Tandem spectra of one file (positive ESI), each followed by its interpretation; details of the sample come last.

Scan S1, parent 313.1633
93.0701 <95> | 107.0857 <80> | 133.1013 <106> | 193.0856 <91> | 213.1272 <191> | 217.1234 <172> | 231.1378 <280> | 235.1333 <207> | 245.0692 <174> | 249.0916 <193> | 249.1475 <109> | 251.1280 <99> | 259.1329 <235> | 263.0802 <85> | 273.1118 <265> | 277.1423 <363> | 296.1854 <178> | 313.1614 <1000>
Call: Precursor loses 2 H2O to 277.1423, CH2O2 + H2O to 249.1475. Small ions: 133.1013 C10H13+, 107.0857 C8H11+, 93.0701 C7H9+. No formula scored well. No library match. tR 2.7 min.

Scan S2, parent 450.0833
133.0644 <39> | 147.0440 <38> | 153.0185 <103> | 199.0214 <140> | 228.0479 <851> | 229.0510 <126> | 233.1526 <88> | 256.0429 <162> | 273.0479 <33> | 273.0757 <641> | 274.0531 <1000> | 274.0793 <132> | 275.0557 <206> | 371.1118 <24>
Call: Candidate ion formulas, none certain: C18H21NNaO9S+ (score 0.17, explains 95%). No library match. tR 2.7 min.

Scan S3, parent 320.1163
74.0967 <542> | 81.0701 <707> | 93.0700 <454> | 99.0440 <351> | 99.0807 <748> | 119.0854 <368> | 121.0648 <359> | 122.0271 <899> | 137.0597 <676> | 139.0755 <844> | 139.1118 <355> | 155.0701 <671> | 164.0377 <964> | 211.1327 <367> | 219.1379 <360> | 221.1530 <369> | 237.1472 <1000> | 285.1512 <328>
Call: Small ions: 155.0701 C8H11O3+, 139.1118 C9H15O+, 121.0648 C8H9O+, 119.0854 C9H11+, 99.0807 C6H11O+, 99.0440 C5H7O2+, 93.0700 C7H9+, 81.0701 C6H9+, 74.0967 C4H12N+. No formula scored well. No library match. tR 2.7 min.

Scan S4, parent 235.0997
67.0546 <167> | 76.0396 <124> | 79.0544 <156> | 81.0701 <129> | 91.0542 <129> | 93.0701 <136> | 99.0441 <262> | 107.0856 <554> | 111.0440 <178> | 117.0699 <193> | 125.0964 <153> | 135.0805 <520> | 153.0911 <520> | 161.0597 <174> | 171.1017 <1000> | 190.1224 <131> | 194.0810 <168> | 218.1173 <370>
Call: Small ions: 171.1017 C9H15O3+, 125.0964 C8H13O+, 117.0699 C9H9+, 107.0856 C8H11+, 99.0441 C5H7O2+, 93.0701 C7H9+, 91.0542 C7H7+, 81.0701 C6H9+, 79.0544 C6H7+, 76.0396 C2H6NO2+, 67.0546 C5H7+. No formula scored well. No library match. tR 2.7 min.

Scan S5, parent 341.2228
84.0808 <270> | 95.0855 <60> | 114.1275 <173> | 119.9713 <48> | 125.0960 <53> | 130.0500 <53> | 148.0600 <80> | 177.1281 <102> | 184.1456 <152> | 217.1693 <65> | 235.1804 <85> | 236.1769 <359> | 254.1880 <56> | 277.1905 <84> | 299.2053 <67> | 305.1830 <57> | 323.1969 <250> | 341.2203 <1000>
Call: Small ions: 130.0500 C5H8NO3+, 125.0960 C8H13O+, 114.1275 C7H16N+, 95.0855 C7H11+, 84.0808 C5H10N+. No formula scored well. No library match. tR 2.7 min.

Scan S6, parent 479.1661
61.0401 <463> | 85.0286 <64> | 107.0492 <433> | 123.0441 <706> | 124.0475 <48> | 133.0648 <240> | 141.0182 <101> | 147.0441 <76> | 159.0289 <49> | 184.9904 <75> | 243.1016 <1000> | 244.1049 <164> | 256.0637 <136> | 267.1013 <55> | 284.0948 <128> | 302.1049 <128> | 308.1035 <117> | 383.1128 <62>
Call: Candidate ion formulas, none certain: C22H27N2O10+ (score 0.64, explains 94%). If right, neutral C22H26N2O10, [M+H]+. If C22H27N2O10+: fragments: 383.1128 C21H19O7+, 267.1013 C17H15O3+, 243.1016 C15H15O3+, 159.0289 C6H7O5+, 147.0441 C9H7O2+, 141.0182 C6H5O4+, 133.0648 C9H9O+, 123.0441 C7H7O2+, 107.0492 C7H7O+, 85.0286 C4H5O2+. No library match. tR 2.7 min.

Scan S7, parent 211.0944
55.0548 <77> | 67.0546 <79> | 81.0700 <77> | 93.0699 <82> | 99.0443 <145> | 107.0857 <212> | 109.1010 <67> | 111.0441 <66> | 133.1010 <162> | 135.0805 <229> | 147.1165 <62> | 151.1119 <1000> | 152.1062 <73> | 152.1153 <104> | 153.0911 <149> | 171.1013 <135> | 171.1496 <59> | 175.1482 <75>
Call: Ion formula C9H16NaO4+; adduct and structure open. This ion alone may not settle the call. Much of the strong signal is not assigned to this ion. tR 2.7 min.

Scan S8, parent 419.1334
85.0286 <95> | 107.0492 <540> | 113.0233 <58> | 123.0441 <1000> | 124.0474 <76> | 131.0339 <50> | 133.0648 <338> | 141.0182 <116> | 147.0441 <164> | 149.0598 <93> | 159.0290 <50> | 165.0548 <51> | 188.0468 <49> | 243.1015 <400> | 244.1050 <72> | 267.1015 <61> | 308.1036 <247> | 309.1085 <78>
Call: Ion C21H23O9+, likely [M+H]+ of C21H22O9; structure open. Confidence 0.88. tR 2.7 min.
Annotated peaks: 308.1036 C19H16O4+• | 267.1015 C17H15O3+ | 243.1015 C15H15O3+ | 165.0548 C9H9O3+ | 159.0290 C6H7O5+ | 149.0598 C9H9O2+ | 147.0441 C9H7O2+ | 141.0182 C6H5O4+ | 133.0648 C9H9O+ | 131.0339 C5H7O4+ | 123.0441 C7H7O2+ | 113.0233 C5H5O3+ | 107.0492 C7H7O+ | 85.0286 C4H5O2+
Chance of each structure for C21H22O9 [M+H]+: Equol 7-O-glucuronide, O=C(O)C1OC(Oc2ccc3c(c2)OCC(c2ccc(O)cc2)C3)C(O)C(O)C1O (0.48) | Equol 4'-O-glucuronide, O=C(O)C1OC(Oc2ccc(C3COc4cc(O)ccc4C3)cc2)C(O)C(O)C1O (0.11) | other (0.41)

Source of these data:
Source: Rattus norvegicus
Mass spectrometer: Q Exactive
Preparation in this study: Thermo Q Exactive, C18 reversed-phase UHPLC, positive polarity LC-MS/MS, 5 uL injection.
Run details: method: C18 RP-UHPLC, Q Exactive, positive mode; material: urine
MassIVE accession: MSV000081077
